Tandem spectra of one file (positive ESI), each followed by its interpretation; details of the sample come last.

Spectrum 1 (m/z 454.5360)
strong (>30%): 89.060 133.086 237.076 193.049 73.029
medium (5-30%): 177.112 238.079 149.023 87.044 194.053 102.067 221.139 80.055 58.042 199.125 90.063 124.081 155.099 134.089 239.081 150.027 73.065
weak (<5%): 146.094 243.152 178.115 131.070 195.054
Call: Low-mass fragments fit 89.060 C4H9O2+, 87.044 C4H7O2+, 73.065 C4H9O+, 73.029 C3H5O2+. The spectrum may be mixed. Elutes at 608 s. Energy setting: 30.

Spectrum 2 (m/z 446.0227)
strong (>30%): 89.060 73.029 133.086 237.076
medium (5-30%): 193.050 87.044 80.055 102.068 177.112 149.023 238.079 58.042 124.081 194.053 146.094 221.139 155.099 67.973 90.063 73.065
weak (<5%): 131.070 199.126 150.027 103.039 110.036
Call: Low-mass fragments fit 89.060 C4H9O2+, 87.044 C4H7O2+, 73.065 C4H9O+, 73.029 C3H5O2+. The spectrum may be mixed. Elutes at 608 s. Energy setting: 30.

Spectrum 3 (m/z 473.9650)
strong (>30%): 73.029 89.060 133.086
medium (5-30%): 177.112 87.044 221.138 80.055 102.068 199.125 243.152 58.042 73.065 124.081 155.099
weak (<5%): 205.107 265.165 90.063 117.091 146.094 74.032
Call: Low-mass fragments fit 89.060 C4H9O2+, 87.044 C4H7O2+, 73.065 C4H9O+, 73.029 C3H5O2+. The spectrum may be mixed. Elutes at 608 s. Energy setting: 30.

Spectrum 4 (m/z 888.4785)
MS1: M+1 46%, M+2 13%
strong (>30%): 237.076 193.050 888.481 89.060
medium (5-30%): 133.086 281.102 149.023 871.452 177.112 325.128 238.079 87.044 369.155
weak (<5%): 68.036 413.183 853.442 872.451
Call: Best ion formula, uncertain: C40H74NO20+. (p = 0.57). Elutes at 609 s. Energy setting: 30.
Annotated peaks: 888.481 C40H74NO20+ (precursor); 871.452 C40H71O20+ (NH3 lost); 369.155 C18H25O8+; 325.128 C16H21O7+; 281.102 C14H17O6+; 237.076 C12H13O5+; 193.050 C10H9O4+; 177.112 C8H17O4+; 149.023 C8H5O3+; 89.060 C4H9O2+; 87.044 C4H7O2+

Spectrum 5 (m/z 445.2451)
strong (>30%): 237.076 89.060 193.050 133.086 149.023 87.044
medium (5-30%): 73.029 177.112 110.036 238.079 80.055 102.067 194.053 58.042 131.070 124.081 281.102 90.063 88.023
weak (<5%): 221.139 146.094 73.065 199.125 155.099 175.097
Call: Low-mass fragments fit 131.070 C6H11O3+, 89.060 C4H9O2+, 87.044 C4H7O2+, 73.029 C3H5O2+. Candidate ion formulas, none certain: C22H37O9+ (score 0.09, explains 79%). The spectrum may be mixed. Elutes at 609 s. Energy setting: 30.

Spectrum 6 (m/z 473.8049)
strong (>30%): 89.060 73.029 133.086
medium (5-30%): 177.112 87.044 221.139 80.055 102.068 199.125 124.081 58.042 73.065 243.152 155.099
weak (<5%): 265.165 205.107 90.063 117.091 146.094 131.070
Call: Low-mass fragments fit 89.060 C4H9O2+, 87.044 C4H7O2+, 73.065 C4H9O+, 73.029 C3H5O2+. The spectrum may be mixed. Elutes at 609 s. Energy setting: 30.

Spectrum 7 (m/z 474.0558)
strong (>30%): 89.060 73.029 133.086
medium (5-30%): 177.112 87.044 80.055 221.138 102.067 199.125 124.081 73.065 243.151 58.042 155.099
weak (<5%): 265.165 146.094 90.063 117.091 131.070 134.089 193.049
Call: Low-mass fragments fit 89.060 C4H9O2+, 87.044 C4H7O2+, 73.065 C4H9O+, 73.029 C3H5O2+. Candidate ion formulas, none certain: C14H22NO13P2+ (score 0.47, explains 80%). The spectrum may be mixed. Elutes at 609 s. Energy setting: 30.

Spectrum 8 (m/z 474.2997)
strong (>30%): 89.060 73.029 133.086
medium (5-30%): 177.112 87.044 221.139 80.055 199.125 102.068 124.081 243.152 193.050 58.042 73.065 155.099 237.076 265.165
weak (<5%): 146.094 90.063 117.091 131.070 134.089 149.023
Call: Low-mass fragments fit 89.060 C4H9O2+, 87.044 C4H7O2+, 73.065 C4H9O+, 73.029 C3H5O2+. The spectrum may be mixed. Elutes at 610 s. Energy setting: 30.

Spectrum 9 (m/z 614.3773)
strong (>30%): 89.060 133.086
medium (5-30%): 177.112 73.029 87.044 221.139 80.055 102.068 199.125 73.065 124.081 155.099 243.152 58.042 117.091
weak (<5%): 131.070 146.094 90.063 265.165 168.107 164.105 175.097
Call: Low-mass fragments fit 117.091 C6H13O2+, 89.060 C4H9O2+, 87.044 C4H7O2+, 73.065 C4H9O+, 73.029 C3H5O2+. The spectrum may be mixed. Elutes at 610 s. Energy setting: 30.

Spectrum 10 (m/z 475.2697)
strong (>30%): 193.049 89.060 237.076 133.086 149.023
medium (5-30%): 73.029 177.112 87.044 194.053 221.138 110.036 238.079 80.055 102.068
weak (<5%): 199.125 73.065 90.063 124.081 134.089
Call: Reads as multiply charged ion. This ion alone may not settle the call. (p = 0.90) The spectrum may be mixed. Elutes at 611 s. Energy setting: 30.

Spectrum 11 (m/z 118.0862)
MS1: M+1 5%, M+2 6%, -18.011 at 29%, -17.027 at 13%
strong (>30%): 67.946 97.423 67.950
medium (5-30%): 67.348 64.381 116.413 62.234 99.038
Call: The ion is C5H12NO2+. Much of the strong signal is not assigned to this ion. Elutes at 611 s. Energy setting: 30.

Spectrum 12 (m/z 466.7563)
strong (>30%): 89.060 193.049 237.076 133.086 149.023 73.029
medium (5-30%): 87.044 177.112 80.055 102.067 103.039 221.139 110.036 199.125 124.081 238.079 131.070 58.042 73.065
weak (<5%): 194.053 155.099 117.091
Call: Low-mass fragments fit 131.070 C6H11O3+, 103.039 C4H7O3+, 89.060 C4H9O2+, 87.044 C4H7O2+, 73.065 C4H9O+, 73.029 C3H5O2+. The spectrum may be mixed. Elutes at 612 s. Energy setting: 30.

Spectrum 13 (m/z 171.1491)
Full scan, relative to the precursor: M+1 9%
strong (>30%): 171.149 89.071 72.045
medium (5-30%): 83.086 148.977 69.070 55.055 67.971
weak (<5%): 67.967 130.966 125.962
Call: C9H19N2O+; most likely C9H18N2O as [M+H]+. No structure assigned. (p = 0.89). Elutes at 612 s. Energy setting: 30.
Annotated peaks: 171.149 C9H19N2O+ (precursor); 89.071 C3H9N2O+ (C6H10 lost); 83.086 C6H11+ (C3H8N2O lost); 72.045 C3H6NO+ (C6H13N lost); 69.070 C5H9+; 55.055 C4H7+
Chance of each structure for C9H18N2O [M+H]+: 0.28 3-Cyclohexyl-1,1-dimethylurea, CN(C)C(=O)NC1CCCCC1; 0.72 none of these

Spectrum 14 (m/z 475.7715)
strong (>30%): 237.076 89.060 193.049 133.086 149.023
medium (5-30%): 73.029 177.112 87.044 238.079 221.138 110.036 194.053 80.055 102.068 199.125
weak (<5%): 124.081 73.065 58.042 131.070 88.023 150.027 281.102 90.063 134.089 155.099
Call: Low-mass fragments fit 89.060 C4H9O2+, 87.044 C4H7O2+, 73.029 C3H5O2+. The spectrum may be mixed. Elutes at 612 s. Energy setting: 30.

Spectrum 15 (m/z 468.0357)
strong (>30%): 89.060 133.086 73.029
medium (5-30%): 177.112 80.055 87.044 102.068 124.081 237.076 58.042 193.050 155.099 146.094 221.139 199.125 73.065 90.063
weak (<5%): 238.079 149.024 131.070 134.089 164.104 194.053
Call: Low-mass fragments fit 89.060 C4H9O2+, 87.044 C4H7O2+, 73.065 C4H9O+, 73.029 C3H5O2+. The spectrum may be mixed. Elutes at 614 s. Energy setting: 30.

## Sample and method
Acquired on: Thermo Scientific Q Exactive Plus
